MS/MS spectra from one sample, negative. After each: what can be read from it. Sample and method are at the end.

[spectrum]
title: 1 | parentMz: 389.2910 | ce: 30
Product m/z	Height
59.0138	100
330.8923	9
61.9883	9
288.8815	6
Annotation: The ion is C21H41O6-. This scan alone may not settle the call. The spectrum may be mixed. Retention time: 3.1 min.
Annotated peaks: m/z 59.0138 C2H3O2-

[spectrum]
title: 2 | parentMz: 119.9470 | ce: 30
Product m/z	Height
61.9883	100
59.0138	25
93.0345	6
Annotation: No confident formula. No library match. Retention time: 7.2 min.

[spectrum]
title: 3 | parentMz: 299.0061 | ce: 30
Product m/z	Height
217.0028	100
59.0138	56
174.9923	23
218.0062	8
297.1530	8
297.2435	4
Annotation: Fragments with one fitting formula: 59.0138 C2H3O2-. Formula candidates: C9H4FN4O7- 0.17. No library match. Retention time: 9.1 min.

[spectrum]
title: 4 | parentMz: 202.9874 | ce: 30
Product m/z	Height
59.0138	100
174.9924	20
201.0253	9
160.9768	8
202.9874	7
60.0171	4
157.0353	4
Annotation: Mass differences fit CO to 174.9924. Fragments with one fitting formula: 59.0138 C2H3O2-. Formula candidates: C3H9O6P2- 0.27. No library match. Retention time: 9.0 min.

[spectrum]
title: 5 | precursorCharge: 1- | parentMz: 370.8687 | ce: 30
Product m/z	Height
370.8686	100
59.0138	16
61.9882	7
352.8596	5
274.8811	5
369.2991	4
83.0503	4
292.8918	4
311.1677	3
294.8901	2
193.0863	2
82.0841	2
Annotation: Likely salt cluster ion: C2H4N2O10Cl2Na2K-. This scan alone may not settle the call. Retention time: 4.6 min.

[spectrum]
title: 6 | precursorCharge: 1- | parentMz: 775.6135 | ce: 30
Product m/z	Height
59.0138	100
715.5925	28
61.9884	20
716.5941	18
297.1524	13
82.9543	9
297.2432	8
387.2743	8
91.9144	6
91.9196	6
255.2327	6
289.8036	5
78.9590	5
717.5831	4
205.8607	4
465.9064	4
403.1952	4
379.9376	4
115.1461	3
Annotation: Mass differences fit C2H4O2 to 715.5925. Fragments with one fitting formula: 59.0138 C2H3O2-. No confident formula. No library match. Retention time: 9.9 min.

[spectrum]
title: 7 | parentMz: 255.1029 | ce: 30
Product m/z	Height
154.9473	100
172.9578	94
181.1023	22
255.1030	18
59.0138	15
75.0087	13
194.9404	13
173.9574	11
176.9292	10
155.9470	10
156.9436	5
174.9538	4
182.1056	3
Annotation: Fragments with one fitting formula: 75.0087 C2H3O3-, 59.0138 C2H3O2-. No confident formula. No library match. The spectrum may be mixed. Retention time: 0.8 min.

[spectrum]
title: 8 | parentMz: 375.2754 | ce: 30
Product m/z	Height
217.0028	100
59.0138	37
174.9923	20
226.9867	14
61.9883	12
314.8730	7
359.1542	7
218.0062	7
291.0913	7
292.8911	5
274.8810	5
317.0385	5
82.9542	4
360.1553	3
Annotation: Ion formula probably C20H39O6-. The call may need more than this one scan. Some main peaks are unassigned, so the spectrum may be mixed. The spectrum may be mixed. Retention time: 5.4 min.

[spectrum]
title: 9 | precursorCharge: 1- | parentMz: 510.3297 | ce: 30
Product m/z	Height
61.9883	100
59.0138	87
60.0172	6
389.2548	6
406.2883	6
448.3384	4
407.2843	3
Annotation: Fragments with one fitting formula: 59.0138 C2H3O2-. No confident formula. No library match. Retention time: 8.7 min.

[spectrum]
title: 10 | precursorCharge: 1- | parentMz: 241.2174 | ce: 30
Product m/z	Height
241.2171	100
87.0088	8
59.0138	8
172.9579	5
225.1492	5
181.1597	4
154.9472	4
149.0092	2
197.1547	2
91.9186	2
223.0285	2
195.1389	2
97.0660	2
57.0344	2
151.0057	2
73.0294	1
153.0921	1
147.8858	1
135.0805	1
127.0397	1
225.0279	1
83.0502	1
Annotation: Ion formula probably C15H29O2-. Retention time: 7.5 min.

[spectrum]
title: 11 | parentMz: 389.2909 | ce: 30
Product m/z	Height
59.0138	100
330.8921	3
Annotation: Ion formula probably C21H41O6-. The spectrum may be mixed. Retention time: 7.5 min.
Annotated peaks: m/z 59.0138 C2H3O2-

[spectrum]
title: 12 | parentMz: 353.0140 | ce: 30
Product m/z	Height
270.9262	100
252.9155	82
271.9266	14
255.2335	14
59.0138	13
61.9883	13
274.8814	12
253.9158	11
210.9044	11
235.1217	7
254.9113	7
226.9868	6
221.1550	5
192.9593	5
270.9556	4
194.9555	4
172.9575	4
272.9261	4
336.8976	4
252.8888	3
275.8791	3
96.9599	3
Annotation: Likely inorganic or metal-containing ion. Retention time: 9.5 min.

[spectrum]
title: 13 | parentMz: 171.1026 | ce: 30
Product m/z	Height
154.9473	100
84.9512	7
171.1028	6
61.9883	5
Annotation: Ion formula probably C9H15O3-. Some main peaks are unassigned, so the spectrum may be mixed. The spectrum may be mixed. Retention time: 8.5 min.

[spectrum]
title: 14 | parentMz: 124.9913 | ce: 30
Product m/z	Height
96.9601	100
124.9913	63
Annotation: [M-H]- of C2H6O4S, probably Ethyl sulfate, CCOS(=O)(=O)O. Likely class: Organic sulfuric acids and derivatives. Retention time: 0.0 min.
Annotated peaks: m/z 96.9601 HO4S- hydrogen sulfate | m/z 124.9913 C2H5O4S- (precursor)
Chance of each structure for C2H6O4S [M-H]-: Ethyl sulfate, CCOS(=O)(=O)O (0.86) | other (0.14)

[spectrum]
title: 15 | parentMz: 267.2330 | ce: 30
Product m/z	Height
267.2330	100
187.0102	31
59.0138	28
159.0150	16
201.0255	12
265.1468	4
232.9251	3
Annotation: Ion formula probably C17H31O2-. This scan alone may not settle the call. Retention time: 3.4 min.

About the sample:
Species: Homo sapiens
MS platform: Thermo Q Exactive Orbitrap
Material: blood serum
Clinical group: treatment-resistant depression
Sample metadata: sample source: Blood serum; treatment: D
Data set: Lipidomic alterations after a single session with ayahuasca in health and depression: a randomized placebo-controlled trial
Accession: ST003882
